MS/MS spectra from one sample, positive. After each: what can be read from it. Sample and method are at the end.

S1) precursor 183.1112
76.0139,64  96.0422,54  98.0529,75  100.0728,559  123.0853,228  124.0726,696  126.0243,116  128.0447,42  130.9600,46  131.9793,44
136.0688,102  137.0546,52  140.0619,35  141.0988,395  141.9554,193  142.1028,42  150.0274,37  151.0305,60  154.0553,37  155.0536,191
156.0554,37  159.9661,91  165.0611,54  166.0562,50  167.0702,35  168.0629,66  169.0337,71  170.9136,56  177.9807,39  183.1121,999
The ion is C9H15N2O2+. A better scan would help confirm this. Observed at 0.6 min.

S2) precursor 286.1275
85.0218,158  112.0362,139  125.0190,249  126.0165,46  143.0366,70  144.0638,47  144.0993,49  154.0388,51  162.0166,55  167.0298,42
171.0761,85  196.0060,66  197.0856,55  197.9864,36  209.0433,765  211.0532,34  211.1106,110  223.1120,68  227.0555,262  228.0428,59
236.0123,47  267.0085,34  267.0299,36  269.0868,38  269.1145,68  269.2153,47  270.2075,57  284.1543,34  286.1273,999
The ion is C13H20NO6+. A better scan would help confirm this. Observed at 0.5 min.
Peak formulas, by exact mass: 286.1273: precursor; 227.0555: C10H11O6+ (loss of C3H9N); 209.0433: C10H9O5+ (loss of C3H11NO); 144.0993: C7H14NO2+; 144.0638: C6H10NO3+; 126.0165: C5H4NO3+

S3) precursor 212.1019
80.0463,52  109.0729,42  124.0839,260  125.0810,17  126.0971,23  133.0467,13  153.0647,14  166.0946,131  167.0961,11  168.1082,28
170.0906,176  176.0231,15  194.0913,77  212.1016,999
C9H14N3O3+; most likely C9H13N3O3 as [M+H]+. No structure assigned. Observed at 0.3 min.
Peak formulas, by exact mass: 212.1016: precursor; 194.0913: C9H12N3O2+ (loss of H2O); 170.0906: C7H12N3O2+ (loss of C2H2O); 166.0946: C8H12N3O+ (loss of CH2O2); 153.0647: C7H9N2O2+ (loss of C2H5NO)
Chance of each structure for C9H13N3O3 [M+H]+: N-Acetyl-1-methyl-histidine, CC(=O)NC(Cc1cn(C)cn1)C(=O)O (34%); N-Acetyl-3-methylhistidine, CC(=O)NC(Cc1cncn1C)C(=O)O (4%); none of these (62%)

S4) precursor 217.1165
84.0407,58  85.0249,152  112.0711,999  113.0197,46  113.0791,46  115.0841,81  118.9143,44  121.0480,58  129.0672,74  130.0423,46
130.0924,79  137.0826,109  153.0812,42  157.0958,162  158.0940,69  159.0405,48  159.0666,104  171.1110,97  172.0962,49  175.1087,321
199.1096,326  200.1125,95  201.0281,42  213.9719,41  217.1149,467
[M+H]+ of C9H16N2O4, probably 2,5-Bis(acetylamino)pentanoic acid, CC(=O)NCCCC(NC(C)=O)C(=O)O. Observed at 0.5 min.

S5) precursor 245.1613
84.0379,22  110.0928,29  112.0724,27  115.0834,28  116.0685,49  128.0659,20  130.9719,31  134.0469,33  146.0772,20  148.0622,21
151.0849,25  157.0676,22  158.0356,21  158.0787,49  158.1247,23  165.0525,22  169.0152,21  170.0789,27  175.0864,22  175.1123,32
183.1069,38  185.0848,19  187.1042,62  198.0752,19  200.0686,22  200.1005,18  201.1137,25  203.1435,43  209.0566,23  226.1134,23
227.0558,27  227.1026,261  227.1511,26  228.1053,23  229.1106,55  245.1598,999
Fragments with one fitting formula: 116.0685 C5H10NO2+. Observed at 0.4 min.

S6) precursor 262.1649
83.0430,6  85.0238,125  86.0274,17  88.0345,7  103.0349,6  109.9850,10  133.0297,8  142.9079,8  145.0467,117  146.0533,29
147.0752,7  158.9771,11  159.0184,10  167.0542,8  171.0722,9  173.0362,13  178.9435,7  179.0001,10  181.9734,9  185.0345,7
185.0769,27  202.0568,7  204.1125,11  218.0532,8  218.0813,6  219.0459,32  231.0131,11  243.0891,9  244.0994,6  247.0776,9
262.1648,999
The ion is C12H24NO5+. A better scan would help confirm this. Observed at 0.5 min.

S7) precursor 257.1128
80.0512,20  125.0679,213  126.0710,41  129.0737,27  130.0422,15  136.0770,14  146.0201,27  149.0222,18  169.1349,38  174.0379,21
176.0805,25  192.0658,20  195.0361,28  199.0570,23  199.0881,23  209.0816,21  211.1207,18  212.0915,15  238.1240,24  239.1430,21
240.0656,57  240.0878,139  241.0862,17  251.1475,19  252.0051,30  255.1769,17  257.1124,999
Ion formula probably C11H17N2O5+. A better scan would help confirm this. Observed at 0.5 min.

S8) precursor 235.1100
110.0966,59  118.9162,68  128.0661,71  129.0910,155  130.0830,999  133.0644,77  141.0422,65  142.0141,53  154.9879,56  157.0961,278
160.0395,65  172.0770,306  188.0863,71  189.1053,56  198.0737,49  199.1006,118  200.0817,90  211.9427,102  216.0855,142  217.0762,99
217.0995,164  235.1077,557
Neutral losses: H2O to 217.0995. Fragments with one fitting formula: 110.0966 C7H12N+. Observed at 0.6 min.

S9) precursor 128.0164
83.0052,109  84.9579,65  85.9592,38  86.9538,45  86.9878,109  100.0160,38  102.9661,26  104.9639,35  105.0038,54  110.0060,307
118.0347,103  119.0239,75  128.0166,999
The ion is C5H6NOS+. Observed at 0.2 min.

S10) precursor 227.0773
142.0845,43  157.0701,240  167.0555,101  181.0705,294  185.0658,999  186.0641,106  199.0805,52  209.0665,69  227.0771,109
[M+H]+ of C8H10N4O4, probably 5-Acetylamino-6-formylamino-3-methyluracil, CC(=O)Nc1c(NC=O)[nH]c(=O)n(C)c1=O. Observed at 0.4 min.
Peak formulas, by exact mass: 227.0771: precursor; 209.0665: C8H9N4O3+ (loss of H2O); 199.0805: C7H11N4O3+ (loss of CO); 185.0658: C6H9N4O3+ (loss of C2H2O); 181.0705: C7H9N4O2+ (loss of CH2O2); 167.0555: C6H7N4O2+ (loss of C2H4O2); 157.0701: C5H9N4O2+ (loss of C3H2O2)
Chance of each structure for C8H10N4O4 [M+H]+: 5-Acetylamino-6-formylamino-3-methyluracil, CC(=O)Nc1c(NC=O)[nH]c(=O)n(C)c1=O (79%); none of these (21%)

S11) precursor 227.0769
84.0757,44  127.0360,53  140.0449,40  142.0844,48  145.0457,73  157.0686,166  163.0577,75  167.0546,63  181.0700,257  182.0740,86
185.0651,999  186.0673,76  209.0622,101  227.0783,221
[M+H]+ of C8H10N4O4, probably 5-Acetylamino-6-formylamino-3-methyluracil, CC(=O)Nc1c(NC=O)[nH]c(=O)n(C)c1=O. Class: Organonitrogen compounds. Observed at 0.4 min.
Peak formulas, by exact mass: 227.0783: precursor; 185.0651: C6H9N4O3+ (loss of C2H2O); 181.0700: C7H9N4O2+ (loss of CH2O2); 167.0546: C6H7N4O2+ (loss of C2H4O2); 140.0449: C5H6N3O2+ (loss of C3H5NO2)
Chance of each structure for C8H10N4O4 [M+H]+: 5-Acetylamino-6-formylamino-3-methyluracil, CC(=O)Nc1c(NC=O)[nH]c(=O)n(C)c1=O (77%); none of these (23%)

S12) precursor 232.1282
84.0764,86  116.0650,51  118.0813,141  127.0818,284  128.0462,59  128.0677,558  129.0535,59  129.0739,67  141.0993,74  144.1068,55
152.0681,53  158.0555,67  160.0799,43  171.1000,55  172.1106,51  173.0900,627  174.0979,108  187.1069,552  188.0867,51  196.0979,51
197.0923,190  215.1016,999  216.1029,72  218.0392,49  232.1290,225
[M+H]+ of C9H17N3O4; best candidate, uncertain: N-acetylhomocitrulline, CC(=O)NC(CCCCNC(N)=O)C(=O)O. Class: Carboxylic acids and derivatives. Observed at 0.5 min.
Peak formulas, by exact mass: 232.1290: precursor; 215.1016: C9H15N2O4+ (loss of NH3); 197.0923: C9H13N2O3+ (loss of H2O + NH3); 187.1069: C8H15N2O3+ (loss of CH3NO); 173.0900: C7H13N2O3+ (loss of C2H5NO); 158.0555: C5H8N3O3+ (loss of C4H10O); 152.0681: C8H10NO2+ (loss of CH8N2O2); 129.0535: C6H9O3+
Chance of each structure for C9H17N3O4 [M+H]+: N-acetylhomocitrulline, CC(=O)NC(CCCCNC(N)=O)C(=O)O (54%); 6-acetamido-2-(carbamoylamino)hexanoic acid, CC(=O)NCCCCC(NC(N)=O)C(=O)O (4%); none of these (42%)

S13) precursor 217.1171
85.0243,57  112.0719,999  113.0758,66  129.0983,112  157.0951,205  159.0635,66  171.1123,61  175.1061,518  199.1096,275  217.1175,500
[M+H]+ of C9H16N2O4, probably 2,5-Bis(acetylamino)pentanoic acid, CC(=O)NCCCC(NC(C)=O)C(=O)O. Observed at 0.5 min.

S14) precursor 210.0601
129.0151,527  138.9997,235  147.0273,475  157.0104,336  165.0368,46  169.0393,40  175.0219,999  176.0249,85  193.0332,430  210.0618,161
[M+NH4]+ of C6H8O7, probably Citric acid, O=C(O)CC(O)(CC(=O)O)C(=O)O. Observed at 0.3 min.
Peak formulas, by exact mass: 193.0332: C6H9O7+ (loss of NH3); 175.0219: C6H7O6+ (loss of H2O + NH3); 165.0368: C5H9O6+ (loss of CH3NO); 157.0104: C6H5O5+ (loss of 2 H2O + NH3); 147.0273: C5H7O5+ (loss of CH5NO2)
Chance of each structure for C6H8O7 [M+NH4]+: Citric acid, O=C(O)CC(O)(CC(=O)O)C(=O)O (80%); Isocitric acid, O=C(O)CC(C(=O)O)C(O)C(=O)O (3%); none of these (17%)

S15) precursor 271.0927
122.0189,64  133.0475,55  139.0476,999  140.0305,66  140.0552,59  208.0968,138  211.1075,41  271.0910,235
C11H15N2O6+; most likely C11H14N2O6 as [M+H]+. No structure assigned. A better scan would help confirm this. Observed at 0.5 min.
Peak formulas, by exact mass: 271.0910: precursor; 140.0552: C3H10NO5+; 139.0476: C6H7N2O2+; 133.0475: C5H9O4+
Chance of each structure for C11H14N2O6 [M+H]+: 1 Beta-ribofuranosylpyridin-4-one 3-carboxamide, NC(=O)c1cn(C2OC(CO)C(O)C2O)ccc1=O (13%); NC(=O)c1cccn(C2OC(CO)C(O)C2O)c1=O (5%); none of these (82%)

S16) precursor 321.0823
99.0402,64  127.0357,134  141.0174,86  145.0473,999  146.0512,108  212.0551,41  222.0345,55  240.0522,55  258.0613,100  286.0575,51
C12H17O10+; most likely C12H16O10 as [M+H]+. No structure assigned. Observed at 0.4 min.
Peak formulas, by exact mass: 145.0473: C6H9O4+; 141.0174: C6H5O4+

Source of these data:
Species: Homo sapiens
Mass spectrometer: maXis
Material: urine
Clinical group: healthy
Data set: DrugMetabolism
MassIVE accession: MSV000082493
